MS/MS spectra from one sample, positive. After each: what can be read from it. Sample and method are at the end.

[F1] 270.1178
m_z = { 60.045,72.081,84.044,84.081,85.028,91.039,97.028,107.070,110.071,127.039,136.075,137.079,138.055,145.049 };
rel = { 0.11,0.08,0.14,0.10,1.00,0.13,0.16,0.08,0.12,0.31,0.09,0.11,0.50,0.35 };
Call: Small ions: 138.055 C7H8NO2+, 110.071 C5H8N3+, 107.070 C4H11O3+, 97.028 C5H5O2+, 91.039 C3H7O3+, 72.081 C4H10N+, 60.045 C2H6NO+. RT 73 s.

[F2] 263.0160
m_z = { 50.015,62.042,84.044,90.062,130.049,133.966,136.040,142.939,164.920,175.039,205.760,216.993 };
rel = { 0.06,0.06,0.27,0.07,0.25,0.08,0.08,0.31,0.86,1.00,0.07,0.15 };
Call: The ion is C7H12KO8+. Another ion of the same compound would help confirm this. Much of the strong signal is not assigned to this ion. RT 73 s.

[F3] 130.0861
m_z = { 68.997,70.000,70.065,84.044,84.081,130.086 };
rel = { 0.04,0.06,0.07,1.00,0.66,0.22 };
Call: [M+H]+ of C6H11NO2; best candidate, uncertain: Pipecolic acid, O=C(O)C1CCCCN1. RT 73 s.
Assigned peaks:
- m/z 68.997 C3HO2+
- m/z 70.065 C4H8N+
- m/z 84.044 C4H6NO+
- m/z 84.081 C5H10N+
- m/z 130.086 C6H12NO2+ (precursor)
Ranked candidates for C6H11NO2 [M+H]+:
- Pipecolic acid, O=C(O)C1CCCCN1: 0.69
- something else: 0.31

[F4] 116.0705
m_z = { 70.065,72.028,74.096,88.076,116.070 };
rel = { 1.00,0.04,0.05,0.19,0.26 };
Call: [M+H]+ of C5H9NO2; best candidate, uncertain: Proline, O=C(O)C1CCCN1. RT 91 s.
Assigned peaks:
- m/z 70.065 C4H8N+
- m/z 88.076 C4H10NO+
- m/z 116.070 C5H10NO2+ (precursor)
Ranked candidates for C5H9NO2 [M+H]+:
- Proline, O=C(O)C1CCCN1: 0.60
- something else: 0.40

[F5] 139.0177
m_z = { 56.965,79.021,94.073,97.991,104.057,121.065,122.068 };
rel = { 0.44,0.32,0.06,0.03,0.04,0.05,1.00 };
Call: Reads as calcium adduct ion (CaC4H7N2O+). RT 89 s.

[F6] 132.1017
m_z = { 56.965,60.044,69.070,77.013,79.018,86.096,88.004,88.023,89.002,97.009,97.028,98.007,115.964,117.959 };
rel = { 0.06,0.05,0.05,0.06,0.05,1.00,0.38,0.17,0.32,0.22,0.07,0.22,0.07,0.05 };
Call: Likely formula C6H13NO2 ([M+H]+, ion C6H14NO2+). Much of the strong signal is not assigned to this ion. RT 128 s.

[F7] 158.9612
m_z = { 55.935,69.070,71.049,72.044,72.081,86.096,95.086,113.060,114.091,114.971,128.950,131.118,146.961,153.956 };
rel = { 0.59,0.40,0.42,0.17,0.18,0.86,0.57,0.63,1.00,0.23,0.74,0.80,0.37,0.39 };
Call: Reads as iron adduct ion (FeC3H5NO3+). RT 131 s.

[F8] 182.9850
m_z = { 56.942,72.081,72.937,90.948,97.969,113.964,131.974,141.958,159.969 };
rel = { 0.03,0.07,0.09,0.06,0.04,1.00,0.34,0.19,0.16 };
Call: Likely inorganic or metal-containing ion. RT 120 s.

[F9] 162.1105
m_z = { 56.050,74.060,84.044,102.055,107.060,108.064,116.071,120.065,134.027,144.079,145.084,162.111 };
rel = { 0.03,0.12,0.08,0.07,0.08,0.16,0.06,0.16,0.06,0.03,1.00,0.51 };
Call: The ion is C10H13N2+. The selected precursor is its M+1 isotope peak. RT 75 s.

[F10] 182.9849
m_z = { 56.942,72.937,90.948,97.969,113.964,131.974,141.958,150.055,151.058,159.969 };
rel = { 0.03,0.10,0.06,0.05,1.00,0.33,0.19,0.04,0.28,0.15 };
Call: Likely inorganic or metal-containing ion. RT 99 s.

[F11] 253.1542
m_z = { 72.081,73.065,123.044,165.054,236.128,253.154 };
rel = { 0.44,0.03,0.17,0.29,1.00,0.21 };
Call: Likely N-(4-aminobutyl)-3-(3,4-dihydroxyphenyl)propanimidic acid, NCCCCNC(=O)CCc1ccc(O)c(O)c1 (C13H20N2O3, [M+H]+). RT 127 s.
Assigned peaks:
- m/z 72.081 C4H10N+ (piece *CCCCN)
- m/z 123.044 C7H7O2+ (piece *Cc1ccc(O)c(O)c1)
- m/z 165.054 C9H9O3+ (piece *C(=O)CCc1ccc(O)c(O)c1)
- m/z 236.128 C13H18NO3+
- m/z 253.154 C13H21N2O3+ (precursor)
Ranked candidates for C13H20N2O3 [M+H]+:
- N-(4-aminobutyl)-3-(3,4-dihydroxyphenyl)propanimidic acid, NCCCCNC(=O)CCc1ccc(O)c(O)c1: 0.77
- something else: 0.23

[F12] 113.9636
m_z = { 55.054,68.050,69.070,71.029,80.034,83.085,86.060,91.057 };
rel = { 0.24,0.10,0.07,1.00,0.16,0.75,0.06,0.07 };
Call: No annotation. RT 134 s.

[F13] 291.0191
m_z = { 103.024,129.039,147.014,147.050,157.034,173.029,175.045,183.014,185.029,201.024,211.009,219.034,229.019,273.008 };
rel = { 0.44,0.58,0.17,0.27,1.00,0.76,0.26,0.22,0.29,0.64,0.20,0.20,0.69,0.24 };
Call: Losses from the precursor: H2O to 273.008. RT 67 s.

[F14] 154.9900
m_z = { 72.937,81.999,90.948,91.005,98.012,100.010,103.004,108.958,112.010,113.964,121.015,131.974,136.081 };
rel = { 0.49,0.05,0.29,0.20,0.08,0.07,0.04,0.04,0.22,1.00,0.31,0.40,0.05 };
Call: Likely inorganic or metal-containing ion. RT 129 s.

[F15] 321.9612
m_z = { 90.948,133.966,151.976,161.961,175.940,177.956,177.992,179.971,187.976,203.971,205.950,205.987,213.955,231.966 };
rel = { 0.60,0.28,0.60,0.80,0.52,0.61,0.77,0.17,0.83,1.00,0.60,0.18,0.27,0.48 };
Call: Likely inorganic or metal-containing ion. RT 70 s.

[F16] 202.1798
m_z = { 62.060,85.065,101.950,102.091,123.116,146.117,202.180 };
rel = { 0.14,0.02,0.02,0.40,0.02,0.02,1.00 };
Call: Likely 4-Hydroxy-1-(2-hydroxyethyl)-2,2,6,6-tetramethylpiperidine, CC1(C)CC(O)CC(C)(C)N1CCO (C11H23NO2, [M+H]+). RT 61 s.
Assigned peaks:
- m/z 62.060 C2H8NO+
- m/z 85.065 C5H9O+
- m/z 102.091 C5H12NO+
- m/z 123.116 C9H15+
- m/z 202.180 C11H24NO2+ (precursor)
Ranked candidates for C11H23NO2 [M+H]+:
- 4-Hydroxy-1-(2-hydroxyethyl)-2,2,6,6-tetramethylpiperidine, CC1(C)CC(O)CC(C)(C)N1CCO: 0.78
- 1-(2-hydroxyethyl)-2,2,5,6-tetramethylpiperidin-4-ol, CC1C(O)CC(C)(C)N(CCO)C1C: 0.04
- 1-(2-hydroxyethyl)-2,2,5,5-tetramethylpiperidin-4-ol, CC1(C)CN(CCO)C(C)(C)CC1O: 0.04
- something else: 0.14

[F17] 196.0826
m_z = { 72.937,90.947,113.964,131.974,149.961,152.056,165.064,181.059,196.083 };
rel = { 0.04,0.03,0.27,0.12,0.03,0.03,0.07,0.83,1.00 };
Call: Ion formula probably C7H10N5O2+. RT 124 s.
Assigned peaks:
- m/z 181.059 C6H7N5O2+•
- m/z 196.083 C7H10N5O2+ (precursor)
Ranked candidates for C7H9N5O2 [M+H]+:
- COc1nc2nc(N)[nH]c2c(=O)n1C (in silico): 0.05
- 6-Methoxy-7-methyl-8-oxoguanine, COc1nc(=N)[nH]c2nc(O)n(C)c12: 0.04
- 2-amino-6-methoxy-9-methyl-7H-purin-8-one, COc1nc(N)nc2c1[nH]c(=O)n2C: 0.04
- 6-amino-2-methoxy-7-methyl-9H-purin-8-one, COc1nc(N)c2c(n1)[nH]c(=O)n2C: 0.03
- something else: 0.84

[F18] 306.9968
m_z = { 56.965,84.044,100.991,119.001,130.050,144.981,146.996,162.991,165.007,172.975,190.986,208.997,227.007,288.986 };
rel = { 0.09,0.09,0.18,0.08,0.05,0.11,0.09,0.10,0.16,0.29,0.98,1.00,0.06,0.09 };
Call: Reads as calcium adduct ion (CaC8H11O10+). RT 63 s.

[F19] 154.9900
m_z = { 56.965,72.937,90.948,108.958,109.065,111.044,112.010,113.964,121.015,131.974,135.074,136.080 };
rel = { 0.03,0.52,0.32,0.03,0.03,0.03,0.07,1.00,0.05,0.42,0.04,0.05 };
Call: Likely inorganic or metal-containing ion. RT 96 s.

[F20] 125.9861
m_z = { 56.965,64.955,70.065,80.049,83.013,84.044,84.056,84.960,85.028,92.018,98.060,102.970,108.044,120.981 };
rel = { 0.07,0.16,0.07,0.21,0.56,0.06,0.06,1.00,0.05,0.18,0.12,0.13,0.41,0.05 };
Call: Unassigned. RT 94 s.

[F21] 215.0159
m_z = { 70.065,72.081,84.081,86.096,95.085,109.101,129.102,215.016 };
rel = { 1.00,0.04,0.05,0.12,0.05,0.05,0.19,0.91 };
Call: No annotation. RT 90 s.

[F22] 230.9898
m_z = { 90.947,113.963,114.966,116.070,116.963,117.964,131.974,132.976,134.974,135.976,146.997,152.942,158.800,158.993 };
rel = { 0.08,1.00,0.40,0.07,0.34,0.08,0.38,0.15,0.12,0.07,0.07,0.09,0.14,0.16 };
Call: The ion is C6H8KO7+. Another ion of the same compound would help confirm this. Much of the strong signal is not assigned to this ion. RT 69 s.

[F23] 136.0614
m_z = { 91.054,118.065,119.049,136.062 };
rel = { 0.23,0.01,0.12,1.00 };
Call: The ion is C5H6N5+. RT 78 s.

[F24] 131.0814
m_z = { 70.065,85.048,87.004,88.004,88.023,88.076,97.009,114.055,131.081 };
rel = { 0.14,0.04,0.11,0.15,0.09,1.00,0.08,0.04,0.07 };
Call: Likely morpholine-4-carboxamide, NC(=O)N1CCOCC1 (C5H10N2O2, [M+H]+). RT 83 s.
Assigned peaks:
- m/z 70.065 C4H8N+
- m/z 88.076 C4H10NO+
- m/z 114.055 C5H8NO2+
- m/z 131.081 C5H11N2O2+ (precursor)
Ranked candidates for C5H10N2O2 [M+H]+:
- morpholine-4-carboxamide, NC(=O)N1CCOCC1: 0.75
- 4-(hydroxymethyl)-5-methylimidazolidin-2-one, CC1NC(=O)NC1CO: 0.03
- something else: 0.22

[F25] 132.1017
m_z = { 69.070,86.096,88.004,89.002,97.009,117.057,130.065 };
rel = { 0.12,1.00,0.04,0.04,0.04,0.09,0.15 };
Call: [M+H]+ of C6H13NO2; a weak lead is Isoleucine, CCC(C)C(N)C(=O)O or something close to it. RT 64 s.
Assigned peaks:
- m/z 69.070 C5H9+
- m/z 86.096 C5H12N+
Ranked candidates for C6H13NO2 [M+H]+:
- Isoleucine, CCC(C)C(N)C(=O)O: 0.63
- Leucine, CC(C)CC(N)C(=O)O: 0.05
- something else: 0.32

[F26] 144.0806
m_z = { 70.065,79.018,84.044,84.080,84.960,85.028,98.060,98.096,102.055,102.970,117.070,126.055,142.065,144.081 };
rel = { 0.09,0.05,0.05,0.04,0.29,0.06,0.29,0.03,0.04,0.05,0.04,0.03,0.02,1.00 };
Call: Ion formula probably C10H10N+. RT 76 s.

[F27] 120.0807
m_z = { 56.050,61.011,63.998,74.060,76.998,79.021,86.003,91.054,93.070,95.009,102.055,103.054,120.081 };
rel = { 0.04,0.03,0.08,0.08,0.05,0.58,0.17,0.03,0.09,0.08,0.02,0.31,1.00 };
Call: The ion is C8H10N+. Possibly formed in the source. RT 129 s.

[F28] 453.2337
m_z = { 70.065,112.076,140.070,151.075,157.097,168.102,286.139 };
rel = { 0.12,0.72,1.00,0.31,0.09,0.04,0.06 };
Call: Ranked ion formulas (unconfirmed): C21H33N4O7+ 0.49. Small ions: 157.097 C7H13N2O2+, 151.075 C9H11O2+, 140.070 C7H10NO2+, 112.076 C6H10NO+, 70.065 C4H8N+. RT 106 s.

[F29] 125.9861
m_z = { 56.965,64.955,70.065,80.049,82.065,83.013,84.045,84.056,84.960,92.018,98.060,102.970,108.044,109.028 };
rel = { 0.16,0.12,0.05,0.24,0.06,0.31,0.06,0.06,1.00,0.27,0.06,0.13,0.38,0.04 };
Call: No annotation. RT 127 s.

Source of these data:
Sample origin: Nicotiana benthamiana
MS platform: Q Exactive
Treatment: fed cinnamic acid-d6
Genotype: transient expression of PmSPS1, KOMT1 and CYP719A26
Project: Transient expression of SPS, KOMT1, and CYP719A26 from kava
